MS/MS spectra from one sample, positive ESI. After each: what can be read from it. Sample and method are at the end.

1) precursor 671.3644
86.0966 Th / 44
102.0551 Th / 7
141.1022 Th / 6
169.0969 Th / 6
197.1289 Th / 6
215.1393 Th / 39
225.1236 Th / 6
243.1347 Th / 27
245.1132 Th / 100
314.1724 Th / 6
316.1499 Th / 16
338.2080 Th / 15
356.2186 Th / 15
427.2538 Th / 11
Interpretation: Fragments with one fitting formula: 141.1022 C7H13N2O+, 102.0551 C4H8NO2+, 86.0966 C5H12N+. tR 2.1 min.

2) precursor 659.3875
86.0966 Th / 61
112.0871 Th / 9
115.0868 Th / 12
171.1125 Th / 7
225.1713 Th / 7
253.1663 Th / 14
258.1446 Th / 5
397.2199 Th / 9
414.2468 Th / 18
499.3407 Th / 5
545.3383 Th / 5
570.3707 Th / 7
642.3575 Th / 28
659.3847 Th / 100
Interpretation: Fragments with one fitting formula: 115.0868 C5H11N2O+, 112.0871 C5H10N3+, 86.0966 C5H12N+. tR 2.2 min.

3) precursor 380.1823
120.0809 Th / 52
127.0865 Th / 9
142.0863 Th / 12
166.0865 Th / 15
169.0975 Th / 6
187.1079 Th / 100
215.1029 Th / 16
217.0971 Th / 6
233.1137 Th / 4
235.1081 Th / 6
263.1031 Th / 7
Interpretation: Likely Asp-Val-Phe, CC(C)C(NC(=O)C(N)CC(=O)O)C(=O)NC(Cc1ccccc1)C(=O)O or a close isomer (C18H25N3O6, [M+H]+). Likely class: Polypeptides. tR 2.3 min.
Annotated peaks: 120.0809 C8H10N+; 127.0865 C6H11N2O+; 142.0863 C7H12NO2+; 166.0865 C9H12NO2+; 169.0975 C8H13N2O2+; 187.1079 C8H15N2O3+; 215.1029 C9H15N2O4+; 217.0971 C12H13N2O2+; 235.1081 C12H15N2O3+; 263.1031 C13H15N2O4+
Structure candidates for C18H25N3O6 [M+H]+, most likely first: Asp-Val-Phe, CC(C)C(NC(=O)C(N)CC(=O)O)C(=O)NC(Cc1ccccc1)C(=O)O, p=0.72; none of these, p=0.28

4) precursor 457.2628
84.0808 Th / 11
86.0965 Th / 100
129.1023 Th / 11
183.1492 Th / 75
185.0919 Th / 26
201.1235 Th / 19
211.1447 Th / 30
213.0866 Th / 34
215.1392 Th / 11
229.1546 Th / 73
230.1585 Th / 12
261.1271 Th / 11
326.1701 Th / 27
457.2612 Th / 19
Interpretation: Fragments with one fitting formula: 129.1023 C6H13N2O+, 86.0965 C5H12N+, 84.0808 C5H10N+. tR 2.5 min.

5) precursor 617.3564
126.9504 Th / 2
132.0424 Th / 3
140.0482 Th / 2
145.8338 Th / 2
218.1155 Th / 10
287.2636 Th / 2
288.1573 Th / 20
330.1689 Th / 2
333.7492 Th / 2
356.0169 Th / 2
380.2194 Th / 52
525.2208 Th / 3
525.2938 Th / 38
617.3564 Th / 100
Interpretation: Candidate ion formulas, none certain: C35H50N2NaO6+, score 0.15. tR 5.0 min.

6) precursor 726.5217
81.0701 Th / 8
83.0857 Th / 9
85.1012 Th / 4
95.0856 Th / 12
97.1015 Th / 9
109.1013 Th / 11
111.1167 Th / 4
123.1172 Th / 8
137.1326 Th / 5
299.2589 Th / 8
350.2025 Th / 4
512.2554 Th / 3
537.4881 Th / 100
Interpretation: Candidate ion formulas, none certain: C46H68N3O4+, score 0.17. Fragments with one fitting formula: 123.1172 C9H15+, 109.1013 C8H13+, 97.1015 C7H13+, 95.0856 C7H11+, 83.0857 C6H11+, 81.0701 C6H9+. tR 5.8 min.

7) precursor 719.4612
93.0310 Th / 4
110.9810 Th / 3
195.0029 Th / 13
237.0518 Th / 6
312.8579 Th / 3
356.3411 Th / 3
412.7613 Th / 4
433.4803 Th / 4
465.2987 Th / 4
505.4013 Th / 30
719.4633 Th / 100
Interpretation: Candidate ion formulas, none certain: C39H69NaO8P+, score 0.15. tR 6.7 min.

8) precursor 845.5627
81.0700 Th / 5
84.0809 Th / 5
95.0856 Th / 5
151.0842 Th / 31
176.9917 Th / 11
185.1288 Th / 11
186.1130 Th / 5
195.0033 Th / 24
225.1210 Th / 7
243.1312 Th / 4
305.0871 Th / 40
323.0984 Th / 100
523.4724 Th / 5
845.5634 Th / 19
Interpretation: Likely formula C42H83N2O11P ([M+Na]+, ion C42H83N2NaO11P+). Likely class: Glycerophospholipids. tR 7.7 min.
Annotated peaks: 81.0700 C6H9+; 84.0809 C5H10N+; 95.0856 C7H11+; 151.0842 C6H12N2NaO+; 185.1288 C9H17N2O2+; 186.1130 C9H16NO3+; 225.1210 C9H18N2NaO3+; 243.1312 C9H20N2NaO4+; 845.5634 precursor
Structure candidates for C42H83N2O11P [M+Na]+, most likely first: CCCCCCCCCCCCCCC(=O)OCC(COP(=O)(O)OCC(O)COC(=O)C(N)CCCCN)OC(=O)CCCCCCCCCCCCCC, p=0.24; CCCCCCCCCCCCCCCC(=O)OC(COC(=O)CCCCCCCCCCCCC)COP(=O)(O)OCC(O)COC(=O)C(N)CCCCN (in silico), p=0.05; CCCCCCCCCCCCCCCC(=O)OCC(COP(=O)(O)OCC(O)COC(=O)C(N)CCCCN)OC(=O)CCCCCCCCCCCCC (in silico), p=0.05; none of these, p=0.66

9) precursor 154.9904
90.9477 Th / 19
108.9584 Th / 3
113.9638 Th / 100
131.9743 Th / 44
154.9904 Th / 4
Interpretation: Likely inorganic or metal-containing ion. tR 9.0 min.

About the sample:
Source: Bacillus subtilis
Mass spectrometer: Q Exactive
Project: Bacillus-Fungus interaction IV
Repository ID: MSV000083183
